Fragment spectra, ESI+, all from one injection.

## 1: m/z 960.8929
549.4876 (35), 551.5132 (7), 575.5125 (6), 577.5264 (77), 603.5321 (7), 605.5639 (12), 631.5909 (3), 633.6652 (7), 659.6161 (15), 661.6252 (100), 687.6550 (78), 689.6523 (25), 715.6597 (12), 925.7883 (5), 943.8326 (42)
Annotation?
Ion formula C61H118NO6+; adduct and structure open. RT 1752 s.

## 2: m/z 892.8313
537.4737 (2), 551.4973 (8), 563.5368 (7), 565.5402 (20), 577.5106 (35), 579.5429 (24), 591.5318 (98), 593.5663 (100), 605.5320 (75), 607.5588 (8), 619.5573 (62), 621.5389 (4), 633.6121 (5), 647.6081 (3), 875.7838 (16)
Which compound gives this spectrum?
Ion formula C56H110NO6+; adduct and structure open. RT 1715 s.

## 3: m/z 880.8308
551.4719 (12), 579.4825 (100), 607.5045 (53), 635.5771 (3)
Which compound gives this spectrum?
Best ion formula, uncertain: C55H110NO6+. This scan alone may not settle the call. Some main peaks are unassigned, so the spectrum may be mixed. RT 1734 s.

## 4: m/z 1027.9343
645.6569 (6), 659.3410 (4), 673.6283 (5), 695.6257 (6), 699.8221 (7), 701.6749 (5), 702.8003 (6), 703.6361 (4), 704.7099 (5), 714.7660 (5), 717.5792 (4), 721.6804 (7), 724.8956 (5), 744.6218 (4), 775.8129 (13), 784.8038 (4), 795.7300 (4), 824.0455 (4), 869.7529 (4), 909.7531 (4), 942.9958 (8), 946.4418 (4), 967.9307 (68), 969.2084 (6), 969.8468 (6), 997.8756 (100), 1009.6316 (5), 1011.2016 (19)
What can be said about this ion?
Best ion formula, uncertain: C65H123N2O6+. Another ion of the same compound would help confirm this. RT 1753 s.

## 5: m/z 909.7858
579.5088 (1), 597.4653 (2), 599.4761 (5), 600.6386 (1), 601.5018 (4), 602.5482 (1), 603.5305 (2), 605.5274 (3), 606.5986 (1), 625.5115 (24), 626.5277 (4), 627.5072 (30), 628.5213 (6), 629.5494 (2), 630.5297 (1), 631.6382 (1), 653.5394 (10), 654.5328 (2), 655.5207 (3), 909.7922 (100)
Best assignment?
Best ion formula, uncertain: C57H106NaO6+. RT 1712 s.

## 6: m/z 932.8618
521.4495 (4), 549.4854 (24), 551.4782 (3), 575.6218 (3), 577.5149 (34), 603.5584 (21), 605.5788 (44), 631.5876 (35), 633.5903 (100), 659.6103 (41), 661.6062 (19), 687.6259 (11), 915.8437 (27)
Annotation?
Ion formula C59H114NO6+; adduct and structure open. RT 1726 s.

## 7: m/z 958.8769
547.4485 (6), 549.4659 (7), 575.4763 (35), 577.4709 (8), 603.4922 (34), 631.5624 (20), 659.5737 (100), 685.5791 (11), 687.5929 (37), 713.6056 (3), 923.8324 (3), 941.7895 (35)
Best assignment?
Ion formula C61H116NO6+; adduct and structure open. Some main peaks are unassigned, so the spectrum may be mixed. RT 1723 s.

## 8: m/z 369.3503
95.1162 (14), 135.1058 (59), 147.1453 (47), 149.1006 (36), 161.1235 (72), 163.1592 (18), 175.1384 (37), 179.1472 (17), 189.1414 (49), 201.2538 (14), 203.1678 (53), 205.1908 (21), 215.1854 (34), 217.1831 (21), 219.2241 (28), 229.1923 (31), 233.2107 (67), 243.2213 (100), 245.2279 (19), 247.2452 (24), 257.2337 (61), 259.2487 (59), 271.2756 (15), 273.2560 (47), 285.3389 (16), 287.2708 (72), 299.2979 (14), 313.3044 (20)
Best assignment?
Best ion formula, uncertain: C27H45+. This scan alone may not settle the call. Some main peaks are unassigned, so the spectrum may be mixed. RT 1726 s.

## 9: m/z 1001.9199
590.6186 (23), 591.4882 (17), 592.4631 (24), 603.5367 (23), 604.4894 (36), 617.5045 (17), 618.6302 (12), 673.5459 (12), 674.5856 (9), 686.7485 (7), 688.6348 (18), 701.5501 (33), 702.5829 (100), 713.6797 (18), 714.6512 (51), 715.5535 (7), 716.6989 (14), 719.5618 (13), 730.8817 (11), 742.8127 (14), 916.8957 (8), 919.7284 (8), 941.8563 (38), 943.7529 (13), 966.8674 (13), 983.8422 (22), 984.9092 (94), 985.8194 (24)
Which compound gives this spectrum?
Best ion formula, uncertain: C63H121N2O6+. Another ion of the same compound would help confirm this. RT 1757 s.

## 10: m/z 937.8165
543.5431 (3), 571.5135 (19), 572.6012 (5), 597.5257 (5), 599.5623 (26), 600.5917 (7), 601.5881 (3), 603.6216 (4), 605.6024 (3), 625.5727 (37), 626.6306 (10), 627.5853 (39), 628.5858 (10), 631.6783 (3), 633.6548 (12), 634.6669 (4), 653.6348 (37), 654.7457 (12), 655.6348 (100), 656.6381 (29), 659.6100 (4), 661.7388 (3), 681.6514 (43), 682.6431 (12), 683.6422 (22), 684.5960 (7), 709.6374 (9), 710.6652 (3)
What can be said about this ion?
Best ion formula, uncertain: C61H109O6+. Another ion of the same compound would help confirm this. RT 1729 s.

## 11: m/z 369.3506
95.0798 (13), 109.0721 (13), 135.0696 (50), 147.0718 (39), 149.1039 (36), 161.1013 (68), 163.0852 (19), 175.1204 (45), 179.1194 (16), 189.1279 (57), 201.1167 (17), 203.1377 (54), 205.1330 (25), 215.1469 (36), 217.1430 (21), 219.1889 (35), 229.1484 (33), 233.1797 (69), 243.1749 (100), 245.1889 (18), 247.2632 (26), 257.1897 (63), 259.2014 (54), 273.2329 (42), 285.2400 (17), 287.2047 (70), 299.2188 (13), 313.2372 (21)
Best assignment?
Ion formula C27H45+; adduct and structure open. This scan alone may not settle the call. Some main peaks are unassigned, so the spectrum may be mixed. RT 1759 s.

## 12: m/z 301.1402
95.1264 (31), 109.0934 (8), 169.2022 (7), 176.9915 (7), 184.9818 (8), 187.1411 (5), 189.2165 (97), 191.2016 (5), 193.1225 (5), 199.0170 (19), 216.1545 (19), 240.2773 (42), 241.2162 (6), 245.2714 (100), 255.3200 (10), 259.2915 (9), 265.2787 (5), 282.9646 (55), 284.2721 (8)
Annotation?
Best ion formula, uncertain: C16H22NaO4+. This scan alone may not settle the call. RT 1719 s.

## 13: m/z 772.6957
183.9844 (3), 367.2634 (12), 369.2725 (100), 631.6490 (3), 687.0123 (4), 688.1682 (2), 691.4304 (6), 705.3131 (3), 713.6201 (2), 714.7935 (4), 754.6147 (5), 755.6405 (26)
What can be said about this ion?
Best ion formula, uncertain: C53H90NO2+. This scan alone may not settle the call. Some main peaks are unassigned, so the spectrum may be mixed. RT 1745 s.

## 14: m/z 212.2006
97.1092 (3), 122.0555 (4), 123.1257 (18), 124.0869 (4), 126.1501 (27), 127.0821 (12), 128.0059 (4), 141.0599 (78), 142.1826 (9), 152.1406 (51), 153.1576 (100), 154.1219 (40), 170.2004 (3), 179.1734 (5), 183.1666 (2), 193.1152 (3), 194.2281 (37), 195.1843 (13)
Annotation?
Best ion formula, uncertain: C13H26NO+. Some main peaks are unassigned, so the spectrum may be mixed. RT 1750 s.

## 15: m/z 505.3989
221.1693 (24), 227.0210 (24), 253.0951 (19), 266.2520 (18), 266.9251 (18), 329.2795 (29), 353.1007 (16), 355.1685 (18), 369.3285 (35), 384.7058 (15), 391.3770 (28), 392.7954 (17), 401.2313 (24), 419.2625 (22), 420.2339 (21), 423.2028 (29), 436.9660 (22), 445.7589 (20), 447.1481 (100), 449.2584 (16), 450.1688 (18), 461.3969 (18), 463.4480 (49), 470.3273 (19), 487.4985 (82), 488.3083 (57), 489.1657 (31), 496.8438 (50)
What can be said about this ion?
Best ion formula, uncertain: C30H53N2O4+. This scan alone may not settle the call. RT 1741 s.

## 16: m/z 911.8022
95.0853 (1, C7H11+), 97.1008 (1, C7H13+), 109.1010 (1, C8H13+), 123.1166 (1, C9H15+), 265.2527 (1, C18H33O+), 267.2678 (1, C18H35O+), 549.4880 (1, C35H65O4+), 551.5045 (1, C35H67O4+), 573.4851 (1, C35H66NaO4+), 577.5190 (3, C37H69O4+), 579.5336 (1), 599.5012 (3, C37H68NaO4+), 601.5162 (2, C37H70NaO4+), 605.5504 (12, C39H73O4+), 607.5656 (7, C39H75O4+), 627.5320 (11, C39H72NaO4+), 629.5480 (6), 633.5815 (5, C41H77O4+), 655.5633 (4, C41H76NaO4+), 661.6128 (1, C43H81O4+), 911.8034 (100, precursor)
What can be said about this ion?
Likely formula C57H108O6 ([M+Na]+, ion C57H108NaO6+). Likely class: Glycerolipids. Confidence 0.74. RT 1732 s.

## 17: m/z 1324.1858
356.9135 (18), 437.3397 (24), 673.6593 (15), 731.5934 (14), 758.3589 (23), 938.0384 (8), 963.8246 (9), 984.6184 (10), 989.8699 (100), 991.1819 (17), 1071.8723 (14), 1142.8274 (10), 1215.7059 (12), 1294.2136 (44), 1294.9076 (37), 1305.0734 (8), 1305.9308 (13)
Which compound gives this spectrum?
Best ion formula, uncertain: C90H156NaO4+. Another ion of the same compound would help confirm this. RT 1727 s.

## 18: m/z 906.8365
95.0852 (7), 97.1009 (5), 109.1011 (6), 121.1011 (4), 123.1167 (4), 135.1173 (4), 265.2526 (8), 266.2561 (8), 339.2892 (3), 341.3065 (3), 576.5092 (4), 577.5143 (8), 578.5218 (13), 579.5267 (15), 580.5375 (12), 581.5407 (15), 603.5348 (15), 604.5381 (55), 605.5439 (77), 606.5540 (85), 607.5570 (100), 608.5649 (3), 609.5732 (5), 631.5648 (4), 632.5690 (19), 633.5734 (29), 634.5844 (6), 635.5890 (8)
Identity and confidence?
Best ion formula, uncertain: C57H110NO6+. What was isolated is the M+2 isotope of that ion. RT 1711 s.

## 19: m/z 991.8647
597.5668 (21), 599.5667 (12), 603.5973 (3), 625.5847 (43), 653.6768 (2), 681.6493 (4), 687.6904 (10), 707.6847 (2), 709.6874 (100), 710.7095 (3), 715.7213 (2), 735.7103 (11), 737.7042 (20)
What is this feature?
Ion formula C63H116NaO6+; adduct and structure open. This scan alone may not settle the call. RT 1750 s.

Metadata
Organism: Homo sapiens
Instrument: LTQ Orbitrap Velos
Study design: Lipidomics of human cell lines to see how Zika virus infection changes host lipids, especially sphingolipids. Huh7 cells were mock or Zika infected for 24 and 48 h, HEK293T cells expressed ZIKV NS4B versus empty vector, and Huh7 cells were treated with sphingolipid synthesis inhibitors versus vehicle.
Run details: time: 24 h post infection; treatment: mock infection; strain: Huh7 cell line; method: positive ion mode lipidomics, LC-MS/MS; material: cultured cells (lipid extract)
Data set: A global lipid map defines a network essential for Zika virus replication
